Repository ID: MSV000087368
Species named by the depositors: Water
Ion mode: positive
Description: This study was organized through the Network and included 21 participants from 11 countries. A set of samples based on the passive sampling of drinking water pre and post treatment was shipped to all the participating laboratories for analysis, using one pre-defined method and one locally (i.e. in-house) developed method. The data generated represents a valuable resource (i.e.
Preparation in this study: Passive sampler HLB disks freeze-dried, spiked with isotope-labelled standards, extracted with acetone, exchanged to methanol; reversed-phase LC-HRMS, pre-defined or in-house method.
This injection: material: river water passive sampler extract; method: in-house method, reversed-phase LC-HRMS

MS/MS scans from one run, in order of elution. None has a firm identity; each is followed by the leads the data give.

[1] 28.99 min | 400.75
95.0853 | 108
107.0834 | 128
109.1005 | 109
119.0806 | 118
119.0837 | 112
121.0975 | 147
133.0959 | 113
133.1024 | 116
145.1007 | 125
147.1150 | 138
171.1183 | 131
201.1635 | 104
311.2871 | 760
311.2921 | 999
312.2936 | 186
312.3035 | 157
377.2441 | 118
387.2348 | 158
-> Low-mass fragments fit 121.0975 C4H13N2O2+, 95.0853 C7H11+. No confident formula. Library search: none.

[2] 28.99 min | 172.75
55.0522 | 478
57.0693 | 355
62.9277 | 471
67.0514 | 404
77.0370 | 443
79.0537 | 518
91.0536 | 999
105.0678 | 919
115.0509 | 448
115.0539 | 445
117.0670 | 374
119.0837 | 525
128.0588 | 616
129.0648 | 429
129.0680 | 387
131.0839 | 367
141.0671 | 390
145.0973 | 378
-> No confident formula. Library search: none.

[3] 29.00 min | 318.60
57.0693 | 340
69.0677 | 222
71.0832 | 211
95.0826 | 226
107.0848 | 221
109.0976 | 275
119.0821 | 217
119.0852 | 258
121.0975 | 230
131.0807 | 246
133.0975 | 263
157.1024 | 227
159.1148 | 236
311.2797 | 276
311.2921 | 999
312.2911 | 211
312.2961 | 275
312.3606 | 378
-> No confident formula. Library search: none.

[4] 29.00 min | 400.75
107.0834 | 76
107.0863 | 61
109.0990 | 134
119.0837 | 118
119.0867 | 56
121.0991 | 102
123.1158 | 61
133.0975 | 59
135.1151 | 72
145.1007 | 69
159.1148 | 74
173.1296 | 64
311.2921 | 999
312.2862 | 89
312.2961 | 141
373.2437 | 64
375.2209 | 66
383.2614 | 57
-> No confident formula. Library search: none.

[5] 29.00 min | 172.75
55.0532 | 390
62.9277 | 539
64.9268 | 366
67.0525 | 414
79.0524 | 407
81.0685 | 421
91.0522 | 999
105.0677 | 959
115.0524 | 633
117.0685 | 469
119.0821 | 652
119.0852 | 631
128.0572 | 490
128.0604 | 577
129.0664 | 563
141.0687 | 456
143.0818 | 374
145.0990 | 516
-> No confident formula. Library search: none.

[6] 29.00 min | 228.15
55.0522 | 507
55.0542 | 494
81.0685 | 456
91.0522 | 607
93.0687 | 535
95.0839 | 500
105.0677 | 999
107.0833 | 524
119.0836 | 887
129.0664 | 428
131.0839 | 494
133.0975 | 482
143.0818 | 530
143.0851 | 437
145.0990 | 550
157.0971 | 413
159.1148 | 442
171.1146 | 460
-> Low-mass fragments fit 55.0542 C4H7+. No confident formula. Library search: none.

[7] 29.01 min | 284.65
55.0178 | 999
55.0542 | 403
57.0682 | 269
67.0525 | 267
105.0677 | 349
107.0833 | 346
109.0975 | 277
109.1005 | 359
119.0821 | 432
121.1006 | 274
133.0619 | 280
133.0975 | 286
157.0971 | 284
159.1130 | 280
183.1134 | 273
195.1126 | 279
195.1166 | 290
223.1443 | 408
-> Low-mass fragments fit 55.0542 C4H7+, 55.0178 C3H3O+. No confident formula. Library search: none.

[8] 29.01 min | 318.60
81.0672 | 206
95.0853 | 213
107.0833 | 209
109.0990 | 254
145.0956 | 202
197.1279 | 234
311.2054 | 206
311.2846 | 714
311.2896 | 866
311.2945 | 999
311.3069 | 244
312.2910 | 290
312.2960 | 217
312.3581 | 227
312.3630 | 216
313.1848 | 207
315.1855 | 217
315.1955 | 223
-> Low-mass fragments fit 95.0853 C7H11+. No confident formula. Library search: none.

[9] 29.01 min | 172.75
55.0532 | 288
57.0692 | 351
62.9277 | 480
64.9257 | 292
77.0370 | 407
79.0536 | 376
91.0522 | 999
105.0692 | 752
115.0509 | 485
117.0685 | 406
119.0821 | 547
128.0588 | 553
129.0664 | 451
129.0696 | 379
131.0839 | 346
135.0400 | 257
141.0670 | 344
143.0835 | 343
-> No confident formula. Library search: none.

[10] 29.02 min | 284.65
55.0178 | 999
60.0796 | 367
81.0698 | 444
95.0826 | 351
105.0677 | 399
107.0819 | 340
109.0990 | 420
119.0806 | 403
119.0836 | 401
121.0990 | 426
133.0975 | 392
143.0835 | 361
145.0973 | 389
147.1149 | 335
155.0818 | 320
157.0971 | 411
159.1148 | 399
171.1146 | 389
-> Low-mass fragments fit 81.0698 C6H9+, 55.0178 C3H3O+. No confident formula. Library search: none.

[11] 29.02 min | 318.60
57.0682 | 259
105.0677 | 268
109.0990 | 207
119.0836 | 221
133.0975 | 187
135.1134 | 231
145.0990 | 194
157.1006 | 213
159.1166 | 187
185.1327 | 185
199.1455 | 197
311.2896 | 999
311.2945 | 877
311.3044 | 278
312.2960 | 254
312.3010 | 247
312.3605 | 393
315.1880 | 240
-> No confident formula. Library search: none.

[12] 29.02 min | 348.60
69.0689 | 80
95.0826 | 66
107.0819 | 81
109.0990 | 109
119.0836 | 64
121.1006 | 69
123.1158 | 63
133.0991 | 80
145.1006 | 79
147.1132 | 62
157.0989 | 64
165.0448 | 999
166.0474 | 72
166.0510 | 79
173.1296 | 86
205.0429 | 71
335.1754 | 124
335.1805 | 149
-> Low-mass fragments fit 147.1132 C6H15N2O2+, 107.0819 C3H11N2O2+. No confident formula. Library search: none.

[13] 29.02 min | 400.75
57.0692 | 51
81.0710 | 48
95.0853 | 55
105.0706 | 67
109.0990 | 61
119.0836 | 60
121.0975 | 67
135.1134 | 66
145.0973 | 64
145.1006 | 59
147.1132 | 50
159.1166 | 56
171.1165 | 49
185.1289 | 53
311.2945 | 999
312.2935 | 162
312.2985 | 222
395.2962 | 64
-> Low-mass fragments fit 159.1166 C12H15+, 121.0975 C4H13N2O2+, 95.0853 C7H11+. No confident formula. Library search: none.

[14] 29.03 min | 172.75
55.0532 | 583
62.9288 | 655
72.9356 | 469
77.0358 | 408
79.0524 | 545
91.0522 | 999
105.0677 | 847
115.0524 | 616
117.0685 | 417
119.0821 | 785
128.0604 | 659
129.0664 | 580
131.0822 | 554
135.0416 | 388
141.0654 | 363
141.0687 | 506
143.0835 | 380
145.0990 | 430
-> No confident formula. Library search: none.

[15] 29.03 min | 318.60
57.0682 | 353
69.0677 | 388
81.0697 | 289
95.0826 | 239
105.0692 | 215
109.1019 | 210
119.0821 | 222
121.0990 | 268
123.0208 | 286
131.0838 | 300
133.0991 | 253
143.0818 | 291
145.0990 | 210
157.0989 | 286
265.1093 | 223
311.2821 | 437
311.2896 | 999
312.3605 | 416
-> Low-mass fragments fit 81.0697 C6H9+. No confident formula. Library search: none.

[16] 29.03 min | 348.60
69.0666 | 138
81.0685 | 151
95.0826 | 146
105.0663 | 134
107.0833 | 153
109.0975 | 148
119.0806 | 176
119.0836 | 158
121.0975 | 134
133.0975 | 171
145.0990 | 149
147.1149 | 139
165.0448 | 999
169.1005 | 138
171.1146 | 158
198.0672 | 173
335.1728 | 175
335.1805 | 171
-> Low-mass fragments fit 121.0975 C4H13N2O2+, 105.0663 C3H9N2O2+. No confident formula. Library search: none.

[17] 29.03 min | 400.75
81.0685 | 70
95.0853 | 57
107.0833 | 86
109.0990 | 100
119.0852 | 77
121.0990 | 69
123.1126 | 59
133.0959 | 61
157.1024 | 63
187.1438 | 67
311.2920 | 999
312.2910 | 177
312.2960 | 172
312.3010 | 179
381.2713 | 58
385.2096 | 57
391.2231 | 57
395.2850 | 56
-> Low-mass fragments fit 119.0852 C9H11+, 95.0853 C7H11+. No confident formula. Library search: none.

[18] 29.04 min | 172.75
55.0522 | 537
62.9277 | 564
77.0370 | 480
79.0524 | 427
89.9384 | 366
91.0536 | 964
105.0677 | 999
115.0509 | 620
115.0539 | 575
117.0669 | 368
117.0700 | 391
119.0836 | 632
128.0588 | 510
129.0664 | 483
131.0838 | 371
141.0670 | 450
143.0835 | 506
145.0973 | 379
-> No confident formula. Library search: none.

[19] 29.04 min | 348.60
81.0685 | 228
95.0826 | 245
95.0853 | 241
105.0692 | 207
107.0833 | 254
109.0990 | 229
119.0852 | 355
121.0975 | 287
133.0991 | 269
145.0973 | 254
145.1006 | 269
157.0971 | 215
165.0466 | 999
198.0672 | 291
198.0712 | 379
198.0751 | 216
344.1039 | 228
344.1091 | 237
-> Low-mass fragments fit 121.0975 C4H13N2O2+, 119.0852 C9H11+, 95.0853 C7H11+. No confident formula. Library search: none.

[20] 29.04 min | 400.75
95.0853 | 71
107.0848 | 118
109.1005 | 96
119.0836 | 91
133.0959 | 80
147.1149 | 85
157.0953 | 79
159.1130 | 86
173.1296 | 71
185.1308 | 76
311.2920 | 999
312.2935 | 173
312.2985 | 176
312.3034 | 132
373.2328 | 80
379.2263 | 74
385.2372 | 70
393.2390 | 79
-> Low-mass fragments fit 159.1130 C7H15N2O2+, 95.0853 C7H11+. No confident formula. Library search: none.

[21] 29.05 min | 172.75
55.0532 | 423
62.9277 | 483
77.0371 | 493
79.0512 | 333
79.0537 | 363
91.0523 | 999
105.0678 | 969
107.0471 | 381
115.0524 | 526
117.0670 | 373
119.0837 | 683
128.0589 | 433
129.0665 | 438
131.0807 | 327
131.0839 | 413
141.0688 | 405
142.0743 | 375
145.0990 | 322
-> No confident formula. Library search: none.

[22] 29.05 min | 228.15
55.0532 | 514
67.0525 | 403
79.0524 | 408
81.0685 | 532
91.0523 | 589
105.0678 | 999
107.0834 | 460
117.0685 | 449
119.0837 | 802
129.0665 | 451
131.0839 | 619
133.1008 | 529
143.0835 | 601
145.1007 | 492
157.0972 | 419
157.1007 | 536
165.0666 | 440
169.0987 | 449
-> No confident formula. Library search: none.

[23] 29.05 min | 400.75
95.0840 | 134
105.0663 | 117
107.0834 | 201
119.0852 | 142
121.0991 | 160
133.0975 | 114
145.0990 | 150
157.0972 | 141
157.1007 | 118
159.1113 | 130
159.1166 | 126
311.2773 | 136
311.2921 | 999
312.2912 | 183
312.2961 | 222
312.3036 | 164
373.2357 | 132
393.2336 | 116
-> Low-mass fragments fit 159.1166 C12H15+, 119.0852 C9H11+, 105.0663 C3H9N2O2+. No confident formula. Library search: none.

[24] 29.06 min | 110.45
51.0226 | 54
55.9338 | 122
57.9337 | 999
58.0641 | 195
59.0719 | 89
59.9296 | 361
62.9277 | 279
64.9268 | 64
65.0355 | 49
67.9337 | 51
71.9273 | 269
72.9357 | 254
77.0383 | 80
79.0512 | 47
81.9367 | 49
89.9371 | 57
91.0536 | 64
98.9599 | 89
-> No confident formula. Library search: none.

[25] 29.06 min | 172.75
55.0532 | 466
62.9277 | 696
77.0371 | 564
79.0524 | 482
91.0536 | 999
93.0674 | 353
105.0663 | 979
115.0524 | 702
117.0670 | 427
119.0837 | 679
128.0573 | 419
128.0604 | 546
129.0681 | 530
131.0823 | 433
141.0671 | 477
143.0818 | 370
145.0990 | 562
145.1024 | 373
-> No confident formula. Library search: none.
